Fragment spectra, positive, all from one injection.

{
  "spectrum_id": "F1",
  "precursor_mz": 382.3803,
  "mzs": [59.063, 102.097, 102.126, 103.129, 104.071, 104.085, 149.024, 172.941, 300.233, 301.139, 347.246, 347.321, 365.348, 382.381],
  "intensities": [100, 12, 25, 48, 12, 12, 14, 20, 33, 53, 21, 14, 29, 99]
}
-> Fragments with one fitting formula: 104.071 C4H10NO2+. Formula: undetermined. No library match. RT = 266 s

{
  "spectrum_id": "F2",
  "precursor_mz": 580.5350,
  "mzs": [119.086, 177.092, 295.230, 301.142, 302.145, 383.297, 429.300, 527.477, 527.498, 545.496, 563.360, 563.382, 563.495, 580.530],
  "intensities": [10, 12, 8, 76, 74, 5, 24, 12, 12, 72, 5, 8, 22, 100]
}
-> Neutral losses: H2O + NH3 to 545.496. Fragments with one fitting formula: 119.086 C9H11+. Formula: undetermined. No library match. RT = 293 s

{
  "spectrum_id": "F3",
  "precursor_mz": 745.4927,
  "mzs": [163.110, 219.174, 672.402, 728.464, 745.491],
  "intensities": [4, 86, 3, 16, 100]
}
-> Neutral losses: NH3 to 728.464. Fragment formulas: 728.464 C44H62N3O6+, 219.174 C15H23O+. [M+NH4]+ of C44H61N3O6; best candidate, uncertain: CC(C)(C)c1cc(Cn2c(=O)n(Cc3cc(C(C)(C)C)c(O)c(C(C)(C)C)c3)c(=O)n(Cc3cc(C(C)(C)C)c(O)c(C(C)(C)C)c3)c2=O)ccc1O. Likely class: Benzene and substituted derivatives. (p = 0.67). RT = 252 s.
Candidates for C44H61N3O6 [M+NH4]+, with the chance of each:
- CC(C)(C)c1cc(Cn2c(=O)n(Cc3cc(C(C)(C)C)c(O)c(C(C)(C)C)c3)c(=O)n(Cc3cc(C(C)(C)C)c(O)c(C(C)(C)C)c3)c2=O)ccc1O: 67%
- something else: 33%

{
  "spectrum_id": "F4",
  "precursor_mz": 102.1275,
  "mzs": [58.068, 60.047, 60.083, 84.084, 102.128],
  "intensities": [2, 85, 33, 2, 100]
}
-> Best ion formula, uncertain: C6H16N+. RT = 296 s

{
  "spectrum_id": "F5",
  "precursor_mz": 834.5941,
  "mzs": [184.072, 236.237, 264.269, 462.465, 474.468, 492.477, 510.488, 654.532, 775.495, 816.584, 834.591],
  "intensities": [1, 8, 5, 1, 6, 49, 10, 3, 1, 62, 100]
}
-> Neutral losses: C12H20O10 to 510.488. Fragments: 816.584 C44H82NO12+, 510.488 C32H64NO3+, 492.477 C32H62NO2+, 474.468 C32H60NO+, 264.269 C18H34N+, 236.237 C16H30N+. Tentatively the lipid Hex2Cer 32:1;O2 (C44H83NO13, [M+H]+). (p = 0.57). RT = 311 s

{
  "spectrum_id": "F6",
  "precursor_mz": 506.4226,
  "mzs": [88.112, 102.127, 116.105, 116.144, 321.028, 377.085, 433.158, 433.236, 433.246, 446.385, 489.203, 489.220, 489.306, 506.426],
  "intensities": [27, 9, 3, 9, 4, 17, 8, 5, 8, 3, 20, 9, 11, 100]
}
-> Fragments with one fitting formula: 102.127 C6H16N+, 88.112 C5H14N+. Formula: undetermined. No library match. RT = 261 s

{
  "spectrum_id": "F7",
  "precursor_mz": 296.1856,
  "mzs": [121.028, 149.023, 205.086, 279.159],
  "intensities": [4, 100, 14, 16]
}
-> Neutral losses: NH3 to 279.159. Fragment formulas: 279.159 C16H23O4+, 149.023 C8H5O3+. Likely Dibutyl phthalate, CCCCOC(=O)c1ccccc1C(=O)OCCCC or a close isomer (C16H22O4, [M+NH4]+). Likely class: Benzene and substituted derivatives. (p = 0.90). RT = 304 s.
Candidates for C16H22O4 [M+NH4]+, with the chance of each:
- Dibutyl phthalate, CCCCOC(=O)c1ccccc1C(=O)OCCCC: 45%
- Diisobutyl phthalate, CC(C)COC(=O)c1ccccc1C(=O)OCC(C)C: 3%
- something else: 52%

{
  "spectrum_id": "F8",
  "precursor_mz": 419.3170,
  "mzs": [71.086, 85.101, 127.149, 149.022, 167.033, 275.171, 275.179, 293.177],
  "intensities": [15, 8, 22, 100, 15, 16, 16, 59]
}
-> Fragments with one fitting formula: 85.101 C6H13+, 71.086 C5H11+. Formula: undetermined. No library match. RT = 256 s

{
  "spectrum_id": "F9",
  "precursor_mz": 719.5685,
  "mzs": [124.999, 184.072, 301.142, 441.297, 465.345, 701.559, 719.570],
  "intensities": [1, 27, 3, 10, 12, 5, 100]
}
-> C39H80N2O7P+; most likely C39H79N2O7P as [M+H]+. No structure assigned. This scan alone may not settle the call. (p = 0.81). RT = 289 s

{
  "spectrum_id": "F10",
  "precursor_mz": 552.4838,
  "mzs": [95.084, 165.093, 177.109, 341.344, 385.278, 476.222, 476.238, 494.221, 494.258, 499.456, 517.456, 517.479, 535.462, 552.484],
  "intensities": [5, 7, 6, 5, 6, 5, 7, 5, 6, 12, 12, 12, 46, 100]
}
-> Best ion formula, uncertain: C30H66NO7+. RT = 267 s

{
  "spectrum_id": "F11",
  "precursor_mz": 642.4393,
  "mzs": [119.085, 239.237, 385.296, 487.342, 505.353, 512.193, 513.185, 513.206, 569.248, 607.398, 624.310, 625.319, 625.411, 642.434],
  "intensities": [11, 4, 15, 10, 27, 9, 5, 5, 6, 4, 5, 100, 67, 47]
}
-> Neutral losses: NH3 to 625.411. Fragments with one fitting formula: 119.085 C9H11+. Formula: undetermined. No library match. RT = 277 s

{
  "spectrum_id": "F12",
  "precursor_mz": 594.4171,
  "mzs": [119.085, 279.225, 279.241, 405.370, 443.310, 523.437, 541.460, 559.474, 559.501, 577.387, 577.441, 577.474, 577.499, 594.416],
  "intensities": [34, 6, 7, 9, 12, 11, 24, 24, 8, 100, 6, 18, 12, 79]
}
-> Neutral losses: NH3 to 577.387. Fragments with one fitting formula: 119.085 C9H11+. Formula: undetermined. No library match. RT = 262 s

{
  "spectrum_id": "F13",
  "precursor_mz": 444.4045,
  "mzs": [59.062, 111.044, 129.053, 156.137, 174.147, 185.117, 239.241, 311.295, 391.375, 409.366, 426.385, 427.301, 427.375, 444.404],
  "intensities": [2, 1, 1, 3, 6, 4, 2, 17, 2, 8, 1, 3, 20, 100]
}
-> Neutral losses: NH3 to 427.375, H2O + NH3 to 409.366. Main product ions: 427.375 C26H51O4+, 311.295 C20H39O2+. Best ion formula, uncertain: C26H54NO4+. Likely class: Fatty Acyls. (p = 0.77). RT = 269 s

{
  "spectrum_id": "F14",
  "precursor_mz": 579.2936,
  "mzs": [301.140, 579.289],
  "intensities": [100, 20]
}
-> The ion is C32H44NaO8+. This scan alone may not settle the call. (p = 0.95). RT = 303 s

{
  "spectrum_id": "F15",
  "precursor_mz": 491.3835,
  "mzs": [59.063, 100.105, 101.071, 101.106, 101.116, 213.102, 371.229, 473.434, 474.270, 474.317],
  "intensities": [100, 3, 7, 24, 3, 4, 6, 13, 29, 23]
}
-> Fragments with one fitting formula: 101.106 C5H13N2+, 101.071 C4H9N2O+. Formula: undetermined. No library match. RT = 303 s

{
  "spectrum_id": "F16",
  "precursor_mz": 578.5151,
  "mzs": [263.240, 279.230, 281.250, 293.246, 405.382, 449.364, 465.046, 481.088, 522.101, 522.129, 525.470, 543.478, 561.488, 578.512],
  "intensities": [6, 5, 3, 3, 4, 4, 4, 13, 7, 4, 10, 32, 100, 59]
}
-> Neutral losses: NH3 to 561.488, H2O + NH3 to 543.478. Assigned ions: 561.488 C36H65O4+, 543.478 C36H63O3+. C36H68NO4+; most likely C36H64O4 as [M+NH4]+. No structure assigned. Likely class: Fatty Acyls. (p = 0.84). RT = 277 s.
Candidates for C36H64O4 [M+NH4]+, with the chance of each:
- CCCCCCC1C=CC(CCCCCCCC(=O)O)C(C=CCCCCCCCC(=O)O)C1CCCCCC: 30%
- CCCCCC=CCC1C(CCCCCC)C=CC(CCCCCCCC(=O)O)C1CCCCCCCC(=O)O: 13%
- CCCCCC1C=CC(CCCCCCCCC(=O)O)C(C=CCCCCCCCCC(=O)O)C1CCCCC: 9%
- something else: 48%

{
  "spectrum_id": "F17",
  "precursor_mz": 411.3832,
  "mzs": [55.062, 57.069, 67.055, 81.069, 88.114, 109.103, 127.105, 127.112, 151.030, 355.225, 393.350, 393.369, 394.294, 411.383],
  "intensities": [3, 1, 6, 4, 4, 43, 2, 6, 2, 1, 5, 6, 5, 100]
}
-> The ion is C26H51O3+. This scan alone may not settle the call. RT = 276 s

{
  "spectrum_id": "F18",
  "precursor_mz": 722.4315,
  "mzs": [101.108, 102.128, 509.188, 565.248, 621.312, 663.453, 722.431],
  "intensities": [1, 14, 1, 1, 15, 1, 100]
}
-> Fragments with one fitting formula: 102.128 C6H16N+, 101.108 C5H13N2+. Formula: undetermined. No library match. RT = 288 s

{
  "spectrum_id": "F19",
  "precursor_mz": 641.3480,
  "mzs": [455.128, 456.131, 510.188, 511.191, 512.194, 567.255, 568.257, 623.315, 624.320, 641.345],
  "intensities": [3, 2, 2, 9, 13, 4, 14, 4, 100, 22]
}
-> Neutral losses: NH3 to 624.320. Ranked ion formulas (unconfirmed): C28H53N2O14+ 0.27. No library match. RT = 279 s

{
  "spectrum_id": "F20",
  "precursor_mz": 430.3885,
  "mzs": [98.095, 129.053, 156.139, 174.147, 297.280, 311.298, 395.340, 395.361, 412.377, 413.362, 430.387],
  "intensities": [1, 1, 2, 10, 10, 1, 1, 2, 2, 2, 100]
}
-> Neutral losses: NH3 to 413.362, H2O to 412.377. Fragments with one fitting formula: 156.139 C9H18NO+. Formula: undetermined. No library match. RT = 259 s

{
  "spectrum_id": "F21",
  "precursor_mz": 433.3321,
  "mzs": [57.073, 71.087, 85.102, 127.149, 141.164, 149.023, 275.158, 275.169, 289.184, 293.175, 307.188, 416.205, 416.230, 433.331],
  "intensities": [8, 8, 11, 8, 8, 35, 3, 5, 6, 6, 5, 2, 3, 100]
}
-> C27H45O4+; most likely C27H44O4 as [M+H]+. No structure assigned. Likely class: Benzene and substituted derivatives. This scan alone may not settle the call. (p = 0.92). RT = 302 s.
Candidates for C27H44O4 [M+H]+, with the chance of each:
- 2-O-decyl 1-O-nonyl benzene-1,2-dicarboxylate, CCCCCCCCCCOC(=O)c1ccccc1C(=O)OCCCCCCCCC: 13%
- something else: 87%

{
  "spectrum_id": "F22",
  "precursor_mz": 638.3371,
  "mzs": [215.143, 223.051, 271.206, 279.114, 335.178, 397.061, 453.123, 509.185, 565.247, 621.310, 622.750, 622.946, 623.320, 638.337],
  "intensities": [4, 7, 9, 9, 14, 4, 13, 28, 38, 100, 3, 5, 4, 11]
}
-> Neutral losses: NH3 to 621.310. Peaks explained: 621.310 C33H51O7P2+, 565.247 C29H43O7P2+, 509.185 C25H35O7P2+. Best ion formula, uncertain: C33H54NO7P2+. (p = 0.59). RT = 284 s.
Candidates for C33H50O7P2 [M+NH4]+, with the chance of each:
- CC(C)(C)c1ccc(OP2OCC3(CO2)COP(=O)(Oc2ccc(C(C)(C)C)cc2C(C)(C)C)OC3)c(C(C)(C)C)c1: 39%
- something else: 61%

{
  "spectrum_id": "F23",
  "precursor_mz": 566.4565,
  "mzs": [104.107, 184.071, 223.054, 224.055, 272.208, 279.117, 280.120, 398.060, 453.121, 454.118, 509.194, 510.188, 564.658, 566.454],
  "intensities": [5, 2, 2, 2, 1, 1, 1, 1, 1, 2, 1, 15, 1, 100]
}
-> Best ion formula, uncertain: C30H65NO6P+. RT = 278 s

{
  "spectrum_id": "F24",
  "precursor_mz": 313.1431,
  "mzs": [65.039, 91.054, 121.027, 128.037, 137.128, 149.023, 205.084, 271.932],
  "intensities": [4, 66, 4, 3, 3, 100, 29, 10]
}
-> Main product ions: 149.023 C8H5O3+, 91.054 C7H7+, 65.039 C5H5+. Likely Benzyl butyl phthalate, CCCCOC(=O)c1ccccc1C(=O)OCc1ccccc1 or a close isomer (C19H20O4, [M+H]+). Likely class: Benzene and substituted derivatives. (p = 0.81). RT = 302 s.
Candidates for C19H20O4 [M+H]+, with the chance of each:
- Benzyl butyl phthalate, CCCCOC(=O)c1ccccc1C(=O)OCc1ccccc1: 45%
- something else: 55%

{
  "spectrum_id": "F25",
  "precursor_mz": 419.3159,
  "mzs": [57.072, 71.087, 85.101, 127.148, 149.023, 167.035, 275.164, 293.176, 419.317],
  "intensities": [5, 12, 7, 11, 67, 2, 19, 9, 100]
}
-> Peaks explained: 275.164 C17H23O3+, 149.023 C8H5O3+. Likely Diisononyl phthalate, CC(C)CCCCCCOC(=O)c1ccccc1C(=O)OCCCCCCC(C)C or a close isomer (C26H42O4, [M+H]+). Likely class: Benzene and substituted derivatives. (p = 0.76). RT = 292 s.
Candidates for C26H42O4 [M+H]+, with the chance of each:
- Diisononyl phthalate, CC(C)CCCCCCOC(=O)c1ccccc1C(=O)OCCCCCCC(C)C: 76%
- Bis(3,5,5-trimethylhexyl) phthalate, CC(CCOC(=O)c1ccccc1C(=O)OCCC(C)CC(C)(C)C)CC(C)(C)C: 8%
- something else: 16%

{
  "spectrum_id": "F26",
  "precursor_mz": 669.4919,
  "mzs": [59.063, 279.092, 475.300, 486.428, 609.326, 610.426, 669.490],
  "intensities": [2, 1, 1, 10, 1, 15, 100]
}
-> Best ion formula, uncertain: C35H71N2NaO6P+. This scan alone may not settle the call. RT = 262 s

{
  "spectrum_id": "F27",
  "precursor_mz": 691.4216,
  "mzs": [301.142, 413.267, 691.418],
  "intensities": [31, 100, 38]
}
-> Best ion formula, uncertain: C40H60NaO8+. (p = 0.65). RT = 262 s

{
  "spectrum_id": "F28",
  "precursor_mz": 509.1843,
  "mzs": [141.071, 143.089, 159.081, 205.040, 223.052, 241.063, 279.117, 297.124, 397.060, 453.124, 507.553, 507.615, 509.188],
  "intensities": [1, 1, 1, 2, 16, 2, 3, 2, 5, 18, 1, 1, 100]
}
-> Likely metal adduct ion. (p = 0.66). RT = 283 s

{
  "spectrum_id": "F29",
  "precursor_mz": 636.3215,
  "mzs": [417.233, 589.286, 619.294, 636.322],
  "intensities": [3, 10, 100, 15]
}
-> Neutral losses: NH3 to 619.294. Ranked ion formulas (unconfirmed): C29H50NO14+ 0.55. If right, neutral C29H46O14, [M+NH4]+. Under C29H50NO14+: main product ions: 619.294 C29H47O14+, 589.286 C28H45O13+. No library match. RT = 256 s

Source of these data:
Method: reversed-phase LC-MS QTOF positive mode
Run type: pooled QC
Dataset: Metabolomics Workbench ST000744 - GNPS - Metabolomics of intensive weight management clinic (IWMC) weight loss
